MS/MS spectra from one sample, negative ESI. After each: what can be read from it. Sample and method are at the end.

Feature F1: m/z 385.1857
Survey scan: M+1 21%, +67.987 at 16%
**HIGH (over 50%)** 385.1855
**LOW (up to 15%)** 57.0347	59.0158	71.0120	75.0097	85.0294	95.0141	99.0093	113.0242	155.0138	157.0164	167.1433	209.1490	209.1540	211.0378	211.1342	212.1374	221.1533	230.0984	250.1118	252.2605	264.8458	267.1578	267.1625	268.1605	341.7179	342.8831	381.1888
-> Tentative composition C19H29O8-. RT 308 s. CE 15.

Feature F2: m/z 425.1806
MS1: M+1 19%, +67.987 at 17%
**HIGH (over 50%)** 219.1387 [C14H19O2-]
**MID (15 to 50%)** 149.0609 [C9H9O2-]	220.1423	263.1279 [C15H19O4-]	425.1797 [C21H29O9- precursor]
**LOW (up to 15%)** 121.0664	136.0519	150.0654	151.0783	204.1158	218.1305	262.1207	264.1311
-> C21H29O9-; most likely C21H30O9 as [M-H]-. No structure assigned. (p = 0.79). RT 308 s. CE 15.
Candidates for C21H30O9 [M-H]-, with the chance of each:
- 0.44 gamma-CEHC Glc, Cc1c(OC2OC(CO)C(O)C(O)C2O)cc2c(c1C)OC(C)(CCC(=O)O)CC2
- 0.56 something else

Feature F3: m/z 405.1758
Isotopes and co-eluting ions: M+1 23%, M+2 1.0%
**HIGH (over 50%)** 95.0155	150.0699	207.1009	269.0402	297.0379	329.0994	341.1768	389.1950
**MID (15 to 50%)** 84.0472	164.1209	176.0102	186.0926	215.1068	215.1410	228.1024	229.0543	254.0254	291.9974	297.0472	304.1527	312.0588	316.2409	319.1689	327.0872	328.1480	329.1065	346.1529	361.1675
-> Tentative composition C18H29O10-. A better scan would help confirm this. Much of the strong signal is not assigned to this ion. RT 310 s. CE 15.

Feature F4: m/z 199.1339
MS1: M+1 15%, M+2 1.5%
**HIGH (over 50%)** 143.0712 [C7H11O3-]
**MID (15 to 50%)** 125.0620 [C7H9O2-]	130.0887	197.1168
**LOW (up to 15%)** 118.9634	136.0837
-> C11H19O3-; most likely C11H20O3 as [M-H]-. No structure assigned. (p = 0.71). RT 313 s. CE 15.

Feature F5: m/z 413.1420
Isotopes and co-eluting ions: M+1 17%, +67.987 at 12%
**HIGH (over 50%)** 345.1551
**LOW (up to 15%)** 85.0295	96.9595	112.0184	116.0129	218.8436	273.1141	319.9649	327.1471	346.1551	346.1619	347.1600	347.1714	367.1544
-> Tentative composition C17H26NaO10-. This ion alone may not settle the call. (p = 0.82). RT 318 s. CE 15.

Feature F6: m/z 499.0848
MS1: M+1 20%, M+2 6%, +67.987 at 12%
**HIGH (over 50%)** 151.0045	301.0711	323.0526 [C16H12NaO6-]	499.0876 [C22H20NaO12- precursor]
**MID (15 to 50%)** 164.0144	201.0184	302.0758	308.0314	309.0278 [C13H9O9-]	324.0571	325.0589
**LOW (up to 15%)** 83.0133 [C4H3O2-]	113.0233	114.0290	136.0182	175.0973	199.0412 [C12H7O3-]	223.0004	256.0999	257.0769	257.1741	260.8354	266.0180	285.0414 [C15H9O6-]	286.0495	287.0426 [C11H11O9-]	375.2879	414.2262
-> C22H20NaO12-; most likely C22H22O12 as [M+Na-2H]-. No structure assigned. This ion alone may not settle the call. (p = 0.76). RT 318 s. CE 15.

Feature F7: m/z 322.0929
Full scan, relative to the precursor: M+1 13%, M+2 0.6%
**HIGH (over 50%)** 146.0611 [C9H8NO-]
**MID (15 to 50%)** 131.0376
**LOW (up to 15%)** 71.0112	75.0094	99.0090	103.0020	103.0410	103.0453	135.0454	145.0535	147.0646	149.0621	165.0561 [C9H9O3-]	202.1009	233.1658	242.0586	247.9927	249.0217	255.1596	322.0919 [C15H16NO7- precursor]
-> C15H16NO7-; most likely C15H17NO7 as [M-H]-. No structure assigned. (p = 0.85). RT 319 s. CE 15.

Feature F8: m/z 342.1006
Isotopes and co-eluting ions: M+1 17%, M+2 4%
**HIGH (over 50%)** 262.1451 [C15H20NO3-]
**MID (15 to 50%)** 342.0998 [C15H20NO6S- precursor]
**LOW (up to 15%)** 80.9643	85.0303 [C4H5O2-]	122.0387	135.0462 [C8H7O2-]	136.0514	138.9119	208.8235	223.1702	226.0632	262.7173	263.1501	265.0881	274.1084	285.1306
-> Tentative composition C15H20NO6S-. (p = 0.64). RT 325 s. CE 15.
Candidates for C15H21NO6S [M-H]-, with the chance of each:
- 0.14 O=C(CCCCc1ccc(O)c(OS(=O)(=O)O)c1)N1CCCC1 (in silico)
- 0.86 something else

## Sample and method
Acquired on: Waters SYNAPT G2-S
